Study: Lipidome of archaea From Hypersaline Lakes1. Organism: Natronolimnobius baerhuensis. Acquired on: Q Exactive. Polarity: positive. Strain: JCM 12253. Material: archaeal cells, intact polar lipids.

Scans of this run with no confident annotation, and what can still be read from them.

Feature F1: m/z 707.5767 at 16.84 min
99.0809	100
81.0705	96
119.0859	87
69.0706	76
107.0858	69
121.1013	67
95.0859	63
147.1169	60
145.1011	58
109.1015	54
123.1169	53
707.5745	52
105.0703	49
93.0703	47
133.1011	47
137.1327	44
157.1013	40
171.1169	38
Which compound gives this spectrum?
Small ions: 157.1013 C12H13+, 147.1169 C11H15+, 137.1327 C10H17+, 123.1169 C9H15+, 121.1013 C9H13+, 119.0859 C9H11+, 109.1015 C8H13+, 107.0858 C8H11+, 105.0703 C8H9+, 99.0809 C6H11O+, 95.0859 C7H11+, 93.0703 C7H9+, 81.0705 C6H9+, 69.0706 C5H9+.

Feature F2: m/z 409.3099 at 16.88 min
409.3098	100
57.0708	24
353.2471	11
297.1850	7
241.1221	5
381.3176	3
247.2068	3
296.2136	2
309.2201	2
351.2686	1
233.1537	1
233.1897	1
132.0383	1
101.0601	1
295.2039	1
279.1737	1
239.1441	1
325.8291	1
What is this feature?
Ion C28H41O2+, likely [M+H]+ of C28H40O2; structure open.
Annotated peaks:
409.3098: C28H41O2+ precursor
381.3176: C27H41O+ loss of CO
351.2686: C25H35O+ loss of C3H6O
247.2068: C17H27O+ loss of C11H14O
233.1537: C15H21O2+ loss of C13H20
57.0708: C4H9+
Ranked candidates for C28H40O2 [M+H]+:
0.48 CC(C)(C)C1=CC(=C2C=C(C(C)(C)C)C(=O)C(C(C)(C)C)=C2)C=C(C(C)(C)C)C1=O
0.08 CC(C)(C)C1=CC(=C2C=C(C(C)(C)C)C=C(C(C)(C)C)C2=O)C(=O)C(C(C)(C)C)=C1
0.05 CC(C)(C)C1=CC(=O)C=C(C(C)(C)C)C1=C1C(C(C)(C)C)=CC(=O)C=C1C(C)(C)C
0.05 CC(C)(C)C1=CC(=C2C=C(C(C)(C)C)C(=O)C(C(C)(C)C)=C2)C(=O)C(C(C)(C)C)=C1
0.04 CC(C)CC1=CC(=C2C=C(C(C)(C)C)C(=O)C(C(C)(C)C)=C2)C=C(CC(C)C)C1=O
0.30 something else

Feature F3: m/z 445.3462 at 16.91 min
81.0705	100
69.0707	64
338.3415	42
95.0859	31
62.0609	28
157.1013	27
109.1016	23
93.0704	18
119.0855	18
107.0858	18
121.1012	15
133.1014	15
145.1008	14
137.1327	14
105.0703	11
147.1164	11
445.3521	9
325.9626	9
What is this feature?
Small ions: 157.1013 C12H13+, 137.1327 C10H17+, 133.1014 C10H13+, 121.1012 C9H13+, 119.0855 C9H11+, 109.1016 C8H13+, 107.0858 C8H11+, 105.0703 C8H9+, 95.0859 C7H11+, 93.0704 C7H9+, 81.0705 C6H9+, 69.0707 C5H9+.

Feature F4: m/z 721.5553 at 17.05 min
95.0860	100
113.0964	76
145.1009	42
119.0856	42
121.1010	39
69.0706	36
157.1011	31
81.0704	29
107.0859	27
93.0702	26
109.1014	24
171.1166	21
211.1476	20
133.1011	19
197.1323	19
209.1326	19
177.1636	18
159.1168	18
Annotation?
Small ions: 119.0856 C9H11+, 113.0964 C7H13O+, 109.1014 C8H13+, 107.0859 C8H11+, 95.0860 C7H11+, 93.0702 C7H9+, 81.0704 C6H9+, 69.0706 C5H9+.

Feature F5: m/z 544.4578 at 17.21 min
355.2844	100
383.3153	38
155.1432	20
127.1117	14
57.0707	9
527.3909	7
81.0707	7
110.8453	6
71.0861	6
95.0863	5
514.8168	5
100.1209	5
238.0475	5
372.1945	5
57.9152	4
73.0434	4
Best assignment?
Composition C31H62NO6+; not identified further.

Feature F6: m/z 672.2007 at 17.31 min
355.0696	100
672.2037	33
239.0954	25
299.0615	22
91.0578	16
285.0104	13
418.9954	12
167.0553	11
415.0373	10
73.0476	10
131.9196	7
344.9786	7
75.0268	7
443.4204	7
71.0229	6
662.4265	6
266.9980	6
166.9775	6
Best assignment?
Reads as siloxane background ion.

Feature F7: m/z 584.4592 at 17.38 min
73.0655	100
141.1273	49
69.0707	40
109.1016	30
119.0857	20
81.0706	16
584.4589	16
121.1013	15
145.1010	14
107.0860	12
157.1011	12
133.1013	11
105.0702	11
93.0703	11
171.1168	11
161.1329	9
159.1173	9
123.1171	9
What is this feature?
Small ions: 161.1329 C12H17+, 159.1173 C12H15+, 133.1013 C10H13+, 123.1171 C9H15+, 121.1013 C9H13+, 119.0857 C9H11+, 109.1016 C8H13+, 107.0860 C8H11+, 105.0702 C8H9+, 93.0703 C7H9+, 81.0706 C6H9+, 73.0655 C4H9O+, 69.0707 C5H9+.

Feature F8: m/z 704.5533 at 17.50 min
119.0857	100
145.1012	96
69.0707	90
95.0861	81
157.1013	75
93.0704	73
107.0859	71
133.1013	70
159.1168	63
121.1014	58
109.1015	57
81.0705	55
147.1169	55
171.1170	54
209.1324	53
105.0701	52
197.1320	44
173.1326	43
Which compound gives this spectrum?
Small ions: 173.1326 C13H17+, 171.1170 C13H15+, 157.1013 C12H13+, 147.1169 C11H15+, 133.1013 C10H13+, 121.1014 C9H13+, 119.0857 C9H11+, 109.1015 C8H13+, 107.0859 C8H11+, 105.0701 C8H9+, 95.0861 C7H11+, 93.0704 C7H9+, 81.0705 C6H9+, 69.0707 C5H9+.

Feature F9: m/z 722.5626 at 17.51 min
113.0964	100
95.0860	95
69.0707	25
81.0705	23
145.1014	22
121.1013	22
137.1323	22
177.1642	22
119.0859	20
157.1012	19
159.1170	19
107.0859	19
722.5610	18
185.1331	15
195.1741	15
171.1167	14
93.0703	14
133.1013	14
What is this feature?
Small ions: 159.1170 C12H15+, 145.1014 C11H13+, 133.1013 C10H13+, 121.1013 C9H13+, 119.0859 C9H11+, 113.0964 C7H13O+, 107.0859 C8H11+, 95.0860 C7H11+, 93.0703 C7H9+, 81.0705 C6H9+, 69.0707 C5H9+.

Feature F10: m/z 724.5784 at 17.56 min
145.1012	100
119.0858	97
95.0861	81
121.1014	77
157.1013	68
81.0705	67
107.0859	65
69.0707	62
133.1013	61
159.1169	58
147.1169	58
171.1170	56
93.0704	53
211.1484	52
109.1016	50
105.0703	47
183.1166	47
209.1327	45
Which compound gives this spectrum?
Small ions: 171.1170 C13H15+, 157.1013 C12H13+, 147.1169 C11H15+, 133.1013 C10H13+, 121.1014 C9H13+, 119.0858 C9H11+, 109.1016 C8H13+, 107.0859 C8H11+, 105.0703 C8H9+, 95.0861 C7H11+, 93.0704 C7H9+, 81.0705 C6H9+, 69.0707 C5H9+.

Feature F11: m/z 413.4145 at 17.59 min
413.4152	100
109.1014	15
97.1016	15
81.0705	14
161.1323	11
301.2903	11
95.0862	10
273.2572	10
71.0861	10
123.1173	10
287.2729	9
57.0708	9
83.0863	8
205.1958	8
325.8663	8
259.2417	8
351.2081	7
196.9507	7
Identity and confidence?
Ion formula probably C30H53+.
Annotated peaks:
413.4152: C30H53+ precursor
301.2903: C22H37+ loss of C8H16
205.1958: C15H25+
161.1323: C12H17+
123.1173: C9H15+
109.1014: C8H13+
97.1016: C7H13+
95.0862: C7H11+
83.0863: C6H11+
81.0705: C6H9+
71.0861: C5H11+
57.0708: C4H9+

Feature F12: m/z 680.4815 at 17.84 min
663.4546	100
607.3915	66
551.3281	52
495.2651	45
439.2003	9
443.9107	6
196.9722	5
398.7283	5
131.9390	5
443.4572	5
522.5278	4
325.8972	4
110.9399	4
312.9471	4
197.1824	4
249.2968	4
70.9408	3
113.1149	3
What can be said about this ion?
Ion formula probably C42H67NO4P+. Another ion of the same compound would help confirm this.
Annotated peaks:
663.4546: C42H64O4P+ loss of NH3
607.3915: C38H56O4P+ loss of C4H11N

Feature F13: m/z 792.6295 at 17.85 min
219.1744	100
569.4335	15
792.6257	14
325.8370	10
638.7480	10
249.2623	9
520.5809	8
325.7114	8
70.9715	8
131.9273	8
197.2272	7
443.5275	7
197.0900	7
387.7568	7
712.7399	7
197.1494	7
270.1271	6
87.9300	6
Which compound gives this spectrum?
[M+NH4]+ of C54H78O3; best candidate, uncertain: Irganox 1330, Cc1c(Cc2cc(C(C)(C)C)c(O)c(C(C)(C)C)c2)c(C)c(Cc2cc(C(C)(C)C)c(O)c(C(C)(C)C)c2)c(C)c1Cc1cc(C(C)(C)C)c(O)c(C(C)(C)C)c1. Class: Benzene and substituted derivatives.
Annotated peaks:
792.6257: C54H82NO3+ precursor
219.1744: C15H23O+
197.2272: C14H29+
Ranked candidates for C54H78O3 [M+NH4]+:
0.57 Irganox 1330, Cc1c(Cc2cc(C(C)(C)C)c(O)c(C(C)(C)C)c2)c(C)c(Cc2cc(C(C)(C)C)c(O)c(C(C)(C)C)c2)c(C)c1Cc1cc(C(C)(C)C)c(O)c(C(C)(C)C)c1
0.43 something else

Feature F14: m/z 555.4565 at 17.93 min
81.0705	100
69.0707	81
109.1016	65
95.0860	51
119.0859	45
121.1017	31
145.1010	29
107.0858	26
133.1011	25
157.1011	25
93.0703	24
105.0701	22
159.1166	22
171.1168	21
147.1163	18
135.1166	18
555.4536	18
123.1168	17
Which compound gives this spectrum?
Ion C40H59O+, likely [M+H]+ of C40H58O; structure open.
Annotated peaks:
555.4536: C40H59O+ precursor
171.1168: C13H15+
159.1166: C12H15+
157.1011: C12H13+
145.1010: C11H13+
135.1166: C10H15+
133.1011: C10H13+
123.1168: C9H15+
121.1017: C9H13+
119.0859: C9H11+
109.1016: C8H13+
107.0858: C8H11+
105.0701: C8H9+
95.0860: C7H11+
93.0703: C7H9+
81.0705: C6H9+
69.0707: C5H9+

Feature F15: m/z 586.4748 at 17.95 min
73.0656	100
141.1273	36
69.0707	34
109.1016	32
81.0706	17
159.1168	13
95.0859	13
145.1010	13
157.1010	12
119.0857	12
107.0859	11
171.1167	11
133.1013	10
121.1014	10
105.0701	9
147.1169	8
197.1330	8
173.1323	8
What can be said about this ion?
Small ions: 147.1169 C11H15+, 133.1013 C10H13+, 121.1014 C9H13+, 119.0857 C9H11+, 109.1016 C8H13+, 107.0859 C8H11+, 105.0701 C8H9+, 95.0859 C7H11+, 81.0706 C6H9+, 73.0656 C4H9O+, 69.0707 C5H9+.
